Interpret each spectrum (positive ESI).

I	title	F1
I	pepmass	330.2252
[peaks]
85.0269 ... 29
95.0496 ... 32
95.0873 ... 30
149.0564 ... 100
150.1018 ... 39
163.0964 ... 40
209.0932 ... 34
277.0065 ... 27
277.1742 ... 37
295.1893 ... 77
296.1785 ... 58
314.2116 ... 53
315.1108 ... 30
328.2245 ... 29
Neutral losses: H2O + NH3 to 295.1893. Low-mass fragments fit 95.0873 C7H11+. RT 232 s.

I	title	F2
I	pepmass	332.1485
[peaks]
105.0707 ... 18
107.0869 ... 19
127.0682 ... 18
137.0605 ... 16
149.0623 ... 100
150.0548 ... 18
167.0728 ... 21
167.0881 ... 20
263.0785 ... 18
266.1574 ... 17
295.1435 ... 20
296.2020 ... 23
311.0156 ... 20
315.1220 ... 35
Best ion formula, uncertain: C18H22NO5+. This scan alone may not settle the call. Some main peaks are unassigned, so the spectrum may be mixed. RT 233 s.

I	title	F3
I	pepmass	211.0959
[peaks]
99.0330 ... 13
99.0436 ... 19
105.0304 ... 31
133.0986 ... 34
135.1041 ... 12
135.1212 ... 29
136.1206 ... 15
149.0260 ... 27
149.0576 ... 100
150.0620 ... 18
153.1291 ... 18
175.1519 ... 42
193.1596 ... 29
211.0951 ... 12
Best ion formula, uncertain: C11H15O4+. This scan alone may not settle the call. Some main peaks are unassigned, so the spectrum may be mixed. RT 233 s.

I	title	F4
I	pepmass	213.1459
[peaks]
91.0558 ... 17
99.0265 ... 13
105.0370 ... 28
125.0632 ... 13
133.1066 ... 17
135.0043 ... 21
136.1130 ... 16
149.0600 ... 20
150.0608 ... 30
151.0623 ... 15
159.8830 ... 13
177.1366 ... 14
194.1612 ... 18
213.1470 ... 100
Low-mass fragments fit 136.1130 C9H14N+. RT 233 s.

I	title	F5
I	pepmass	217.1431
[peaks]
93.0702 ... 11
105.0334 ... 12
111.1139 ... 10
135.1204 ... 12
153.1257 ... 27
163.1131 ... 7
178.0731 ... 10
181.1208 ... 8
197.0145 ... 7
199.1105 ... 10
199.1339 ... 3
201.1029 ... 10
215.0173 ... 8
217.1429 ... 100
Best ion formula, uncertain: C11H21O4+. This scan alone may not settle the call. RT 234 s.

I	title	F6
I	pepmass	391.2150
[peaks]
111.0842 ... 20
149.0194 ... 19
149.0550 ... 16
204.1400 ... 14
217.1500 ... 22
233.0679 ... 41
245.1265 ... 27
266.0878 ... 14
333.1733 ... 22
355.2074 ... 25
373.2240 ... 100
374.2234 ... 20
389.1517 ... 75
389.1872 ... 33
No annotation. RT 235 s.

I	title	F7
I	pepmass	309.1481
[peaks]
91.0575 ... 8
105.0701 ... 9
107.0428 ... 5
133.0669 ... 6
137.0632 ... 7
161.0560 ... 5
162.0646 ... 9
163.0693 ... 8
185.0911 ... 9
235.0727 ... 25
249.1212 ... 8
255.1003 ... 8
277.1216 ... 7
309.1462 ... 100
Neutral losses: CH4O to 277.1216. RT 235 s.

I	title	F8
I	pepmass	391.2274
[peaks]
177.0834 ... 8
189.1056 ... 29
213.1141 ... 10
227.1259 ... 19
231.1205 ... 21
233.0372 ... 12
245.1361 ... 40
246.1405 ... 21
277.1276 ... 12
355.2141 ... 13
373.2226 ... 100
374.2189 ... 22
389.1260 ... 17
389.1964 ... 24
Best ion formula, uncertain: C19H35O8+. RT 236 s.
Annotated peaks: 213.1141: C11H17O4+ (loss of C8H18O4) | 227.1259: C12H19O4+ (loss of C7H16O4) | 231.1205: C11H19O5+ (loss of C8H16O3) | 245.1361: C12H21O5+ (loss of C7H14O3) | 277.1276: C12H21O7+ (loss of C7H14O) | 355.2141: C19H31O6+ (loss of 2 H2O) | 373.2226: C19H33O7+ (loss of H2O)

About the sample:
Species: Homo sapiens
Instrument: maXis
Study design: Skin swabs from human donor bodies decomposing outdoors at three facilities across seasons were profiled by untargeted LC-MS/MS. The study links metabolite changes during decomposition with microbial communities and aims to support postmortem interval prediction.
Sample: method: reverse phase C18, positive ESI, maXis II; treatment: decomposition of donor body outdoors; extract: 80% methanol; material: skin swab; clinical group: deceased
Title: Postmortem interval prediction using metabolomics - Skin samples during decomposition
